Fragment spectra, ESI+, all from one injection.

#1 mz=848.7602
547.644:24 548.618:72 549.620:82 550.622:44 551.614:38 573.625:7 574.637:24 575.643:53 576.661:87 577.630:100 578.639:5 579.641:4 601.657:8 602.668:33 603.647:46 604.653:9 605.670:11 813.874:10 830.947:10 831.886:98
The ion is C53H100NO6+. The selected precursor is its M+2 isotope peak. Elutes at 69.8 min.

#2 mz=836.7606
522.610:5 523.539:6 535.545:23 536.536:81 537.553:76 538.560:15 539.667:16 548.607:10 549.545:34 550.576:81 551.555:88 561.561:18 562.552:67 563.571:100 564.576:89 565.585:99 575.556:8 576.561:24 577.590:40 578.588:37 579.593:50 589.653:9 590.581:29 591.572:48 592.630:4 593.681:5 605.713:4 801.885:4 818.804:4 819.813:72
Best ion formula, uncertain: C52H100NO6+. The selected precursor is its M+2 isotope peak. Elutes at 70.2 min.

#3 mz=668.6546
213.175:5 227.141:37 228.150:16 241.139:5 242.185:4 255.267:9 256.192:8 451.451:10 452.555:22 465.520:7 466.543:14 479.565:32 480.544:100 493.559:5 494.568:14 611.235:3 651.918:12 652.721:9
Best ion formula, uncertain: C42H86NO4+. Elutes at 70.3 min.

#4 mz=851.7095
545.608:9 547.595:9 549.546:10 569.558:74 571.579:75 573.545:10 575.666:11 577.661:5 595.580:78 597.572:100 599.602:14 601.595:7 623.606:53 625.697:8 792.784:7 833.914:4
The ion is C53H96NaO6+. This scan alone may not settle the call. Elutes at 69.9 min.

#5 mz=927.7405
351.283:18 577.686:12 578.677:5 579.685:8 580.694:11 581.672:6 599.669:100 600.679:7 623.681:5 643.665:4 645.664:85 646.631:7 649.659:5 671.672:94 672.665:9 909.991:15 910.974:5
The ion is C59H100NaO6+. This scan alone may not settle the call. Elutes at 70.2 min.

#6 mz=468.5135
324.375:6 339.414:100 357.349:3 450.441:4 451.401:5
The ion is C31H66NO+. This scan alone may not settle the call. Some main peaks are unassigned, so the spectrum may be mixed. Elutes at 70.1 min.

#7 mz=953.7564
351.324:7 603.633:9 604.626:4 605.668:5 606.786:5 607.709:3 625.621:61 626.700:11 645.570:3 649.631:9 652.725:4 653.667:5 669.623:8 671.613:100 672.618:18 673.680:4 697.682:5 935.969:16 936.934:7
The ion is C61H102NaO6+. This scan alone may not settle the call. Elutes at 70.3 min.

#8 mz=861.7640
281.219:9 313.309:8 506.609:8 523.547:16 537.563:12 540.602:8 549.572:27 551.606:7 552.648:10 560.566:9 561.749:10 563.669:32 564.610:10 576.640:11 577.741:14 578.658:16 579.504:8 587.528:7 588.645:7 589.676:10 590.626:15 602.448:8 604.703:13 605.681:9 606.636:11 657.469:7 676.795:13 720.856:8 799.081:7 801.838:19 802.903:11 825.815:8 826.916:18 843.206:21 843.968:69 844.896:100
Best ion formula, uncertain: C53H101N2O6+. Another ion of the same compound would help confirm this. Elutes at 69.8 min.

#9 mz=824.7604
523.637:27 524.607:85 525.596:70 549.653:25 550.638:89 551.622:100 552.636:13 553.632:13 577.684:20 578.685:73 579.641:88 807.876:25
Best ion formula, uncertain: C51H100NO6+. The selected precursor is its M+2 isotope peak. Elutes at 70.3 min.

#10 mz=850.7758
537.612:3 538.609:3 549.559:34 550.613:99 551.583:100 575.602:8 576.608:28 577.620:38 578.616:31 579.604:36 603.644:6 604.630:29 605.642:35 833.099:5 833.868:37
Best ion formula, uncertain: C53H102NO6+. The selected precursor is its M+2 isotope peak. Elutes at 70.4 min.

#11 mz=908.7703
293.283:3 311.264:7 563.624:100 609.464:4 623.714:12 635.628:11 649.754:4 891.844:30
Best ion formula, uncertain: C58H102NO6+. Elutes at 69.9 min.

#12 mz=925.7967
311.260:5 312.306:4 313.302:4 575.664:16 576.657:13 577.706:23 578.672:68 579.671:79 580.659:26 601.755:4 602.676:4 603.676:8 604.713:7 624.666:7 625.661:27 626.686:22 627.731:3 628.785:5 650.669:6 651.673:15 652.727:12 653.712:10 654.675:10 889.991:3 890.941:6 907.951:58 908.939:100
Best ion formula, uncertain: C58H105N2O6+. Another ion of the same compound would help confirm this. Elutes at 70.2 min.

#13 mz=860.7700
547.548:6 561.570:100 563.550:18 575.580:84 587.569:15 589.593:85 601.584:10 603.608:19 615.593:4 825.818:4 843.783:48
Best ion formula, uncertain: C54H102NO6+. Elutes at 70.1 min.

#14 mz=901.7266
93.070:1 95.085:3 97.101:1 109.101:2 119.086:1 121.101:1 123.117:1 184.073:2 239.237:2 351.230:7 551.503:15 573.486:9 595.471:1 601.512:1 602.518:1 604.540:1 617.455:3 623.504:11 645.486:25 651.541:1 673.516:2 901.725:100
Best ion formula, uncertain: C57H98NaO6+. Elutes at 70.2 min.
Peaks:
95.085 = C7H11+
109.101 = C8H13+
121.101 = C9H13+
123.117 = C9H15+
239.237 = C16H31O+
351.230 = C22H32NaO2+
617.455 = C39H62NaO4+
645.486 = C41H66NaO4+
673.516 = C43H70NaO4+
901.725 = C57H98NaO6+ precursor

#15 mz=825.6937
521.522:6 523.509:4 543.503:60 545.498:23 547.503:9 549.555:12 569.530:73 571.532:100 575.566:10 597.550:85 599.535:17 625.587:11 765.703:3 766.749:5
C51H94NaO6+; most likely C51H94O6 as [M+Na]+. No structure assigned. Likely class: Glycerolipids. This scan alone may not settle the call. Confidence 0.92. Elutes at 69.7 min.
Peaks:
523.509 = C34H67O3+
569.530 = C39H69O2+
571.532 = C35H71O5+
599.535 = C38H72NaO3+
625.587 = C41H78NaO2+

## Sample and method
Organism: Homo sapiens
Acquired on: LTQ Orbitrap Velos
Material: Calu-3 2B4 cells
Treatment: MERS-CoV delta4b mutant infection
Method: lipidomics, positive mode
Time: 7 hours
Dataset: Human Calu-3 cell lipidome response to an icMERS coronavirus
